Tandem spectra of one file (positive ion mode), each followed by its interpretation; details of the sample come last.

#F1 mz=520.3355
70.0655|54,
72.0811|32,
74.0602|6,
84.0445|9,
84.0809|45,
86.0965|65,
87.0442|9 <C4H7O2+>,
89.0598|100 <C4H9O2+>,
110.0714|12,
116.0706|30,
120.0808|13,
128.0704|6,
129.1020|14,
130.0862|14,
133.0859|62 <C6H13O3+>,
136.0754|8,
177.1124|16 <C8H17O4+>,
257.0898|11 <C11H15NO6+•>
Interpretation: Tentative composition C22H50NO12+. Class: Organooxygen compounds. Confidence 0.81. Eluted at 143 s.

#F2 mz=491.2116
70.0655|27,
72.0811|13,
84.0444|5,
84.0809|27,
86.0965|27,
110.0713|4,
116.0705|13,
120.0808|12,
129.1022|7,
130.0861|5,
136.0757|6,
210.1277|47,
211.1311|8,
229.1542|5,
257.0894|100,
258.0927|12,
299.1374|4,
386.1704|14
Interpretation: Small ions: 116.0705 C5H10NO2+, 86.0965 C5H12N+, 84.0809 C5H10N+, 72.0811 C4H10N+, 70.0655 C4H8N+. Eluted at 143 s.

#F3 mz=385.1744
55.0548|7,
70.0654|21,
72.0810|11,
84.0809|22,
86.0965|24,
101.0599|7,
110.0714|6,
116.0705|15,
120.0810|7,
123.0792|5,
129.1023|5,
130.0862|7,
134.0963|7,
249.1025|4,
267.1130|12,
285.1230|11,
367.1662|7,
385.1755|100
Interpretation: Ranked ion formulas (unconfirmed): C21H25N2O5+ (score 0.77, explains 100%). Top candidate: [M+H]+ of C21H24N2O5. If C21H25N2O5+: fragments: 367.1662 C21H23N2O4+, 285.1230 C16H17N2O3+, 267.1130 C16H15N2O2+, 249.1025 C16H13N2O+, 134.0963 C9H12N+, 129.1023 C6H13N2O+, 123.0792 C8H11O+, 116.0705 C5H10NO2+, 101.0599 C5H9O2+, 86.0965 C5H12N+, 84.0809 C5H10N+, 72.0810 C4H10N+, 70.0654 C4H8N+, 55.0548 C4H7+. Losses from the precursor: H2O to 367.1662. Eluted at 143 s.

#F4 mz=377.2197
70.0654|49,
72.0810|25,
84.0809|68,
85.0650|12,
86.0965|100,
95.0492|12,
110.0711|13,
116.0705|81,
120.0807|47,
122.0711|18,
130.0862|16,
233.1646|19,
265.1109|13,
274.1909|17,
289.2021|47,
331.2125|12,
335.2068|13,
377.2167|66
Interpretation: Ranked ion formulas (unconfirmed): C24H29N2O2+ (score 0.36, explains 85%). Small ions: 116.0705 C5H10NO2+, 86.0965 C5H12N+, 84.0809 C5H10N+, 72.0810 C4H10N+, 70.0654 C4H8N+. Eluted at 144 s.

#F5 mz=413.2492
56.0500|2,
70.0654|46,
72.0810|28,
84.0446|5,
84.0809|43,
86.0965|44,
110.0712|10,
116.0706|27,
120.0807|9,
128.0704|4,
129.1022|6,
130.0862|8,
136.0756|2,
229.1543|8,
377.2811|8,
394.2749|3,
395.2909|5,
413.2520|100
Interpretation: Small ions: 116.0706 C5H10NO2+, 86.0965 C5H12N+, 84.0809 C5H10N+, 84.0446 C4H6NO+, 72.0810 C4H10N+, 70.0654 C4H8N+, 56.0500 C3H6N+. Eluted at 144 s.

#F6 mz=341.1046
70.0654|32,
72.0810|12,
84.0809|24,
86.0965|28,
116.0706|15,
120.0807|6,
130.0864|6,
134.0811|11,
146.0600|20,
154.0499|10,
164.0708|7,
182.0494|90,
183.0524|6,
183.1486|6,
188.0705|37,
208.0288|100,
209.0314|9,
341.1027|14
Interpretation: Small ions: 134.0811 C5H12NO3+, 116.0706 C5H10NO2+, 86.0965 C5H12N+, 84.0809 C5H10N+, 72.0810 C4H10N+, 70.0654 C4H8N+. Eluted at 145 s.

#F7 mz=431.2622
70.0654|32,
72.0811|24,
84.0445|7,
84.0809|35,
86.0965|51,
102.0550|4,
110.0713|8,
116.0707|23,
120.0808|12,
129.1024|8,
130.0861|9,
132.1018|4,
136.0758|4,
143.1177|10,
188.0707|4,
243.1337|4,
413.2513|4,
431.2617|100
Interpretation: Ranked ion formulas (unconfirmed): C23H35N4O4+ (score 0.12, explains 100%). Small ions: 116.0707 C5H10NO2+, 102.0550 C4H8NO2+, 86.0965 C5H12N+, 84.0809 C5H10N+, 84.0445 C4H6NO+, 72.0811 C4H10N+, 70.0654 C4H8N+. Eluted at 145 s.

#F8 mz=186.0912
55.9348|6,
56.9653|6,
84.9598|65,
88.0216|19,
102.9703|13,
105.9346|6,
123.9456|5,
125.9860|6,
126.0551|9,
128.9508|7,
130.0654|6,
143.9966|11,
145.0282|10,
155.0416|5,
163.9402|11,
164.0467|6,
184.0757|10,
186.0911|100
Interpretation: Reads as calcium adduct ion (CaC6H16N3O+). Confidence 0.56. Eluted at 145 s.

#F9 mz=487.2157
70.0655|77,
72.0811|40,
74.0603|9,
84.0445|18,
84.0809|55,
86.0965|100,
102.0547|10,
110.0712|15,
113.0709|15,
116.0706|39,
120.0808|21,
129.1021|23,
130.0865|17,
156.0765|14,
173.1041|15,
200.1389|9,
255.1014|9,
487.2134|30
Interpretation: Small ions: 116.0706 C5H10NO2+, 113.0709 C5H9N2O+, 102.0547 C4H8NO2+, 86.0965 C5H12N+, 84.0809 C5H10N+, 84.0445 C4H6NO+, 74.0603 C3H8NO+, 72.0811 C4H10N+, 70.0655 C4H8N+. Eluted at 145 s.

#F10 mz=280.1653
70.0654|14 <C4H8N+>,
72.0811|14 <C4H10N+>,
84.0808|31 <C5H10N+>,
86.0966|12 <C5H12N+>,
108.0445|10 <C6H6NO+>,
120.0808|19,
124.0868|18 <C6H10N3+>,
149.0232|7 <C8H5O3+>,
156.0112|14,
180.1019|9 <C10H14NO2+>,
180.1384|8 <C11H18NO+>,
191.0818|12 <C10H11N2O2+ loss of C4H11NO>,
194.1170|7 <C11H16NO2+ loss of C3H6N2O>,
204.0439|42,
217.0980|18 <C12H13N2O2+ loss of C2H9NO>,
235.1076|100 <C12H15N2O3+ loss of C2H7N>,
236.1111|12,
245.1365|13
Interpretation: Tentative composition C14H22N3O3+. Confidence 0.70. Eluted at 146 s.

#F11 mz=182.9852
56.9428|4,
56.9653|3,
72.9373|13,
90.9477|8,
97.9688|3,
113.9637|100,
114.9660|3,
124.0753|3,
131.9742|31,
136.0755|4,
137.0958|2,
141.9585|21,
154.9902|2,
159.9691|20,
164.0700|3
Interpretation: Likely inorganic or metal-containing ion. Confidence 0.80. Eluted at 146 s.

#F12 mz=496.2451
70.0655|45 <C4H8N+>,
72.0811|35 <C4H10N+>,
84.0445|10 <C4H6NO+>,
84.0809|44 <C5H10N+>,
86.0965|56 <C5H12N+>,
110.0713|15 <C5H8N3+>,
116.0705|25 <C5H10NO2+>,
120.0807|17,
129.1024|11 <C6H13N2O+>,
130.0861|12,
136.0755|9 <C8H10NO+>,
149.0600|15 <C9H9O2+>,
175.0390|15 <C10H7O3+>,
325.1068|13 <C19H17O5+>,
408.1440|47 <C23H22NO6+ loss of C4H12N2>,
409.1461|10,
479.2197|8 <C27H31N2O6+ loss of NH3>,
496.2434|100 <C27H34N3O6+ (precursor)>
Interpretation: Tentative composition C27H34N3O6+. Confidence 0.57. Eluted at 146 s.
Candidates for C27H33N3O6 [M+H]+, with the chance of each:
9% COc1c2ccc(c1OC)Oc1cc(ccc1O)C=CC(=O)NCCCNCCCCNC(=O)C=C2
5% COc1cc2cc(OC)c1C=CC(=O)NCCCCNCCCNC(=O)C=Cc1ccc(O)c(c1)O2
4% COc1cc2ccc1Oc1cc(cc(OC)c1O)C=CC(=O)NCCCCNCCCNC(=O)C=C2 (in silico)
82% other

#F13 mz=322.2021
55.0547|7 <C4H7+>,
69.0702|5 <C5H9+>,
70.0655|8 <C4H8N+>,
83.0493|4 <C5H7O+>,
84.0809|11 <C5H10N+>,
86.0965|15 <C5H12N+>,
96.0444|14 <C5H6NO+>,
101.0597|11 <C5H9O2+>,
116.0707|4 <C5H10NO2+>,
130.0863|5,
132.1020|5 <C6H14NO2+>,
164.0707|4 <C9H10NO2+>,
204.1383|23 <C13H18NO+>,
222.1490|15 <C13H20NO2+>,
223.0864|4,
261.1452|9,
305.1364|8,
322.2010|100 <C18H28NO4+ (precursor)>
Interpretation: Tentative composition C18H28NO4+. The call may need more than this one scan. Confidence 0.66. Eluted at 146 s.

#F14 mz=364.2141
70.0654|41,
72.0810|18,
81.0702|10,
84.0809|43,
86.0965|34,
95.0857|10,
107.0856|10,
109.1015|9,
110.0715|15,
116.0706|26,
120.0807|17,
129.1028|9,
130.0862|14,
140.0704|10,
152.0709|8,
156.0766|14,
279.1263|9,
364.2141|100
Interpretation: Small ions: 129.1028 C6H13N2O+, 116.0706 C5H10NO2+, 109.1015 C8H13+, 107.0856 C8H11+, 95.0857 C7H11+, 86.0965 C5H12N+, 84.0809 C5H10N+, 81.0702 C6H9+, 72.0810 C4H10N+, 70.0654 C4H8N+. Eluted at 147 s.

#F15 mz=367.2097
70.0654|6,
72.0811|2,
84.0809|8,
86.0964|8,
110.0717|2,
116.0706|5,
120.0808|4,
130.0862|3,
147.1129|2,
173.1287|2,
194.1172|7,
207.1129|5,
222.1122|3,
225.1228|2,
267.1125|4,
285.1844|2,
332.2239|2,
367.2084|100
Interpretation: Small ions: 116.0706 C5H10NO2+, 86.0964 C5H12N+, 84.0809 C5H10N+, 72.0811 C4H10N+, 70.0654 C4H8N+. Eluted at 147 s.

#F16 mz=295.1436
55.0547|11 <C4H7+>,
59.0496|3 <C3H7O+>,
70.0654|2,
83.0493|4 <C5H7O+>,
84.0810|2,
101.0597|14 <C5H9O2+>,
195.0916|58 <C13H11N2+>,
196.0950|9,
295.1434|100 <C18H19N2O2+ (precursor)>
Interpretation: [M+H]+ of C18H18N2O2; best candidate, uncertain: 5-(2-phenylbenzimidazol-1-yl)pentanoic acid, O=C(O)CCCCn1c(-c2ccccc2)nc2ccccc21. Confidence 0.62. Eluted at 148 s.
Candidates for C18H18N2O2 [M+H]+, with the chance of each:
62% 5-(2-phenylbenzimidazol-1-yl)pentanoic acid, O=C(O)CCCCn1c(-c2ccccc2)nc2ccccc21
3% 5-(acridin-9-ylamino)pentanoic acid, O=C(O)CCCCNc1c2ccccc2nc2ccccc12
35% other

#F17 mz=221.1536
69.0702|32 <C5H9+>,
73.0650|34 <C4H9O+>,
93.0699|7 <C7H9+>,
95.0855|5 <C7H11+>,
97.0648|12 <C6H9O+>,
105.0699|8 <C8H9+>,
107.0855|6 <C8H11+>,
115.0753|53 <C6H11O2+>,
119.0855|72 <C9H11+>,
120.0888|7,
121.1011|9 <C9H13+>,
133.1011|8 <C10H13+ loss of C4H8O2>,
159.1169|100 <C12H15+ loss of C2H6O2>,
160.1202|14,
161.1324|31 <C12H17+ loss of C2H4O2>,
175.1481|8 <C13H19+ loss of CH2O2>,
203.1430|16 <C14H19O+ loss of H2O>,
221.1536|6 <C14H21O2+ (precursor)>
Interpretation: C14H21O2+; most likely C14H20O2 as [M+H]+. No structure assigned. Confidence 0.90. Eluted at 148 s.

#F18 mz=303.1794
69.0702|13 <C5H9+>,
73.0650|14 <C4H9O+>,
97.0648|10 <C6H9O+>,
115.0753|94 <C6H11O2+>,
116.0787|7,
119.0855|40 <C9H11+>,
121.1010|6 <C9H13+>,
159.1169|64 <C12H15+>,
160.1202|9,
161.1326|7 <C12H17+>,
163.1118|7 <C11H15O+>,
175.1482|5 <C13H19+>,
180.1017|5,
203.1431|100 <C14H19O+>,
204.1464|17,
221.1536|20 <C14H21O2+ loss of CH6O4>,
231.1379|11 <C15H19O2+ loss of H8O4>,
249.1484|6 <C15H21O3+ loss of 3 H2O>
Interpretation: C15H27O6+; most likely C15H26O6 as [M+H]+. No structure assigned. Confidence 0.75. Eluted at 149 s.

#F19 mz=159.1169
55.9349|4,
97.0076|3,
105.0698|5 <C8H9+ loss of C4H6>,
106.9919|5,
113.9637|4,
117.0698|4 <C9H9+ loss of C3H6>,
119.0855|8 <C9H11+ loss of C3H4>,
125.0024|8,
128.9506|5,
129.0698|3 <C10H9+ loss of C2H6>,
131.0855|10 <C10H11+ loss of C2H4>,
135.9454|3,
144.0933|20 <C11H12+•>,
145.0966|2,
146.9612|3,
153.9558|2,
157.1013|3,
159.1169|100 <C12H15+ (precursor)>
Interpretation: Tentative composition C12H15+. Confidence 0.54. Eluted at 149 s.

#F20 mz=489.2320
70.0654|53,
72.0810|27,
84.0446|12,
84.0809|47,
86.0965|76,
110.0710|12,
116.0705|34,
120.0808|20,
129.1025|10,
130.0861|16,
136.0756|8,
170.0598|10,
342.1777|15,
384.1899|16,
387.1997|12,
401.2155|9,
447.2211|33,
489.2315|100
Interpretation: Losses from the precursor: C2H2O to 447.2211. Small ions: 116.0705 C5H10NO2+, 86.0965 C5H12N+, 84.0809 C5H10N+, 84.0446 C4H6NO+, 72.0810 C4H10N+, 70.0654 C4H8N+. Eluted at 150 s.

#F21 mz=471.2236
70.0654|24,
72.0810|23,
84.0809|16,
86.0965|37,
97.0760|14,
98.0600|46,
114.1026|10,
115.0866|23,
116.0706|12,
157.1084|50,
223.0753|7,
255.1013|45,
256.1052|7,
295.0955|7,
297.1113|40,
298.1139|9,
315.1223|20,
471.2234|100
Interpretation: Ranked ion formulas (unconfirmed): C24H31N4O6+ (score 0.50, explains 100%). Small ions: 116.0706 C5H10NO2+, 115.0866 C5H11N2O+, 97.0760 C5H9N2+, 86.0965 C5H12N+, 84.0809 C5H10N+, 72.0810 C4H10N+, 70.0654 C4H8N+. Eluted at 150 s.

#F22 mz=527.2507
70.0655|100 <C4H8N+>,
72.0811|53 <C4H10N+>,
84.0445|15 <C4H6NO+>,
84.0809|50 <C5H10N+>,
86.0965|87 <C5H12N+>,
110.0712|16 <C5H8N3+>,
116.0706|38 <C5H10NO2+>,
120.0808|19,
129.1022|14 <C6H13N2O+>,
130.0862|11,
168.1133|24 <C8H14N3O+>,
183.1490|27 <C10H19N2O+>,
185.1394|11 <C8H17N4O+>,
211.1444|14,
215.1385|17 <C10H19N2O3+>,
300.1905|20,
509.2417|17,
527.2457|22 <C25H36N4NaO7+ (precursor)>
Interpretation: Tentative composition C25H36N4NaO7+. This ion alone may not settle the call. Confidence 0.58. Eluted at 150 s.

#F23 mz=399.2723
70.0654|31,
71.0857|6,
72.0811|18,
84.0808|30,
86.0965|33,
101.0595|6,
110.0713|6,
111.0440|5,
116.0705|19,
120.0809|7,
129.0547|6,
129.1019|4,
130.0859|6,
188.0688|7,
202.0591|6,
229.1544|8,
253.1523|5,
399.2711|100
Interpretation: Small ions: 116.0705 C5H10NO2+, 86.0965 C5H12N+, 84.0808 C5H10N+, 72.0811 C4H10N+, 71.0857 C5H11+, 70.0654 C4H8N+. Eluted at 151 s.

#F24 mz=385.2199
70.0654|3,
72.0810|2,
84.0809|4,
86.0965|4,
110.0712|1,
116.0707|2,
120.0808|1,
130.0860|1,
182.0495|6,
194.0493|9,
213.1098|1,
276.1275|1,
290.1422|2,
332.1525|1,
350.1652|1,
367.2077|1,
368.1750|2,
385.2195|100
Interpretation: Small ions: 116.0707 C5H10NO2+, 86.0965 C5H12N+, 84.0809 C5H10N+, 72.0810 C4H10N+, 70.0654 C4H8N+. Eluted at 151 s.

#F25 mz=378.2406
55.0547|4 <C4H7+>,
69.0703|4 <C5H9+>,
70.0654|15 <C4H8N+>,
72.0810|42 <C4H10N+>,
81.0700|5 <C6H9+>,
84.0808|16 <C5H10N+>,
86.0965|100 <C5H12N+>,
87.0997|6,
93.0699|4 <C7H9+>,
109.1013|5 <C8H13+>,
116.0706|11 <C5H10NO2+>,
120.0808|17,
130.0653|5 <C9H8N+>,
166.0860|7 <C9H12NO2+>,
185.1648|74 <C10H21N2O+>,
186.1685|7,
213.1596|25 <C11H21N2O2+>,
257.1033|12
Interpretation: [M+H]+ of C20H31N3O4; a weak lead is Val-Ile-Phe, CCC(C)C(NC(=O)C(N)C(C)C)C(=O)NC(Cc1ccccc1)C(=O)O or something close to it. Class: Polypeptides. Confidence 0.52. Eluted at 152 s.

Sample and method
Source: Mus musculus
Acquired on: Q Exactive
Study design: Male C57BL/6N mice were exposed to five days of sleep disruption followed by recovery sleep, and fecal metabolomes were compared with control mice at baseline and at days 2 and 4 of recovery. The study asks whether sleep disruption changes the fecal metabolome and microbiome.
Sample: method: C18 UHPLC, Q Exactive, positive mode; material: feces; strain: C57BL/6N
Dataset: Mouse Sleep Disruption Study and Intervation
Keywords: Sleep Disruption
